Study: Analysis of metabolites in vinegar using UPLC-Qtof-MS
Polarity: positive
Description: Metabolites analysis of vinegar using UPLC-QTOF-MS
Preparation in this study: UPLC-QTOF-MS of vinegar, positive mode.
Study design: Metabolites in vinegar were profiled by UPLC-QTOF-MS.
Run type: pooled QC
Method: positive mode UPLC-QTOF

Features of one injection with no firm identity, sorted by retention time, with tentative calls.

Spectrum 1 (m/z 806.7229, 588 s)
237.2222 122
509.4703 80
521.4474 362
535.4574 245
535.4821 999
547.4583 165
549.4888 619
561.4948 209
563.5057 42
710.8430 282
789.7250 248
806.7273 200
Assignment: Tentative composition C50H96NO6+. Class: Glycerolipids.

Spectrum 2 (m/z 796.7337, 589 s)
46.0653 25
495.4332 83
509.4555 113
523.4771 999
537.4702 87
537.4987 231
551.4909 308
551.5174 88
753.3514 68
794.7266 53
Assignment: Peaks explained: 509.4555 C32H61O4+, 495.4332 C31H59O4+. The ion is C49H98NO6+.

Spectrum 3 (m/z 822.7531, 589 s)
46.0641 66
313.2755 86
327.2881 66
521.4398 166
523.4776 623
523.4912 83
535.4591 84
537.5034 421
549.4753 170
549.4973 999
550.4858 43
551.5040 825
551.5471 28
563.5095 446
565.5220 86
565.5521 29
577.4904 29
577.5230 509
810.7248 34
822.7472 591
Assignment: Fragments: 577.5230 C37H69O4+, 565.5220 C36H69O4+, 551.5040 C35H67O4+. The ion is C51H100NO6+. Class: Glycerolipids.

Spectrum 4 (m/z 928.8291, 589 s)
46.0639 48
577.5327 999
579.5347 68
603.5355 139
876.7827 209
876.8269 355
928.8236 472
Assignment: Fragments: 876.7827 C58H102NO4+, 603.5355 C39H71O4+. Tentative composition C59H110NO6+.

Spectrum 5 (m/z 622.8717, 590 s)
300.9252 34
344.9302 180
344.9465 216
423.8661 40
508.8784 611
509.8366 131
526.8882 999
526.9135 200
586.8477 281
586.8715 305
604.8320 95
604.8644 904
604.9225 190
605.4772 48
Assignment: Precursor loses H2O to 604.8644, 2 H2O to 586.8477. No confident formula. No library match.

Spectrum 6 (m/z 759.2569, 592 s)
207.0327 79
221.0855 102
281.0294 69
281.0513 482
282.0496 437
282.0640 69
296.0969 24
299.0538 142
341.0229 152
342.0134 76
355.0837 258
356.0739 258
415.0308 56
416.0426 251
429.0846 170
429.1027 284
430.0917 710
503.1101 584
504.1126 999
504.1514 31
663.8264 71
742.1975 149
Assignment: Likely siloxane background ion.

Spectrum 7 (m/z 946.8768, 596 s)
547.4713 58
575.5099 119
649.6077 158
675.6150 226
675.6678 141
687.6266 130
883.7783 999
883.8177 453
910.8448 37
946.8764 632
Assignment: Fragments: 883.8177 C58H107O5+, 687.6266 C45H83O4+, 675.6678 C45H87O3+, 649.6077 C42H81O4+. Tentative composition C60H116NO6+. Class: Glycerolipids.

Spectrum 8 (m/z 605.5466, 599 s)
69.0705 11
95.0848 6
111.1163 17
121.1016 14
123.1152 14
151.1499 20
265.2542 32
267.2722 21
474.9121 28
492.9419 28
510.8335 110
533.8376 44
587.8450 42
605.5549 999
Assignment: By mass alone: 121.1016 C9H13+, 111.1163 C8H15+, 69.0705 C5H9+. No confident formula. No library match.

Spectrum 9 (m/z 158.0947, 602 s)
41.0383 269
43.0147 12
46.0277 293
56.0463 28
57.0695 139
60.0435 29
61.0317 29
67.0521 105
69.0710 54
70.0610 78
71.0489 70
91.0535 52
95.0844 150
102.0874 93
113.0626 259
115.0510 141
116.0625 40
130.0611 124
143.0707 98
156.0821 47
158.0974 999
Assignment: Ion C11H12N+, likely [M+H]+ of C11H11N; structure open.

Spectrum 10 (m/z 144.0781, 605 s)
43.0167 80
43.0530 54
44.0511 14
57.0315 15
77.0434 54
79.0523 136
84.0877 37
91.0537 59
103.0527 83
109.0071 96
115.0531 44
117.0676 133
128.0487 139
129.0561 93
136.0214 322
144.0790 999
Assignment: Precursor loses HCN to 117.0676. By mass alone: 43.0530 C3H7+. No confident formula. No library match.

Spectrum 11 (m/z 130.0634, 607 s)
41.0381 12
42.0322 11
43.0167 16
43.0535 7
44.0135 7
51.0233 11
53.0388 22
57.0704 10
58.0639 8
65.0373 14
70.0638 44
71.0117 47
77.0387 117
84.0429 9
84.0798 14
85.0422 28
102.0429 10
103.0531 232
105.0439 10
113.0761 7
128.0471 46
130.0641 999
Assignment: Precursor loses HCN to 103.0531. Main product ions: 103.0531 C8H7+, 77.0387 C6H5+, 65.0373 C5H5+, 53.0388 C4H5+. Tentative composition C9H8N+.

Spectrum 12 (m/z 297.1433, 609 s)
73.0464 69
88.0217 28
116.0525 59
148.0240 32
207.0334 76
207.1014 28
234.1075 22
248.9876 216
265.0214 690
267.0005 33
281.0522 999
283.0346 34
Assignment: Likely siloxane background ion.

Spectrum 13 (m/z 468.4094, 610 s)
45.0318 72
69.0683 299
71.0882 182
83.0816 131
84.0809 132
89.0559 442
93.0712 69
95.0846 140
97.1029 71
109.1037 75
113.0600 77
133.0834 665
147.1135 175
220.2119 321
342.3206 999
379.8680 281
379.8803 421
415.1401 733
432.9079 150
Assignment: By mass alone: 93.0712 C7H9+, 84.0809 C5H10N+, 69.0683 C5H9+, 45.0318 C2H5O+. No confident formula. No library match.

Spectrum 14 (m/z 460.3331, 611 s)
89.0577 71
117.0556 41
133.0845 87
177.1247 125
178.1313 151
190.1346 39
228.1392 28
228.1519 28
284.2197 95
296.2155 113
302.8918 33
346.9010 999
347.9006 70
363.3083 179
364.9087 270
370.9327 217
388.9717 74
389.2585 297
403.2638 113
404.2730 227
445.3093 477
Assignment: Precursor loses C4H8 to 404.2730. By mass alone: 89.0577 C4H9O2+. No confident formula. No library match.

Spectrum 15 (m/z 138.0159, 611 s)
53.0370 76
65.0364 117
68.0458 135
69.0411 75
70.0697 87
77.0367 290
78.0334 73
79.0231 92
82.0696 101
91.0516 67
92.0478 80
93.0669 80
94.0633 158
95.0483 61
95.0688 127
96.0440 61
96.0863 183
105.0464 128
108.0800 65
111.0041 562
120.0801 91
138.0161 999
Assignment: Precursor loses HCN to 111.0041. No confident formula. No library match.
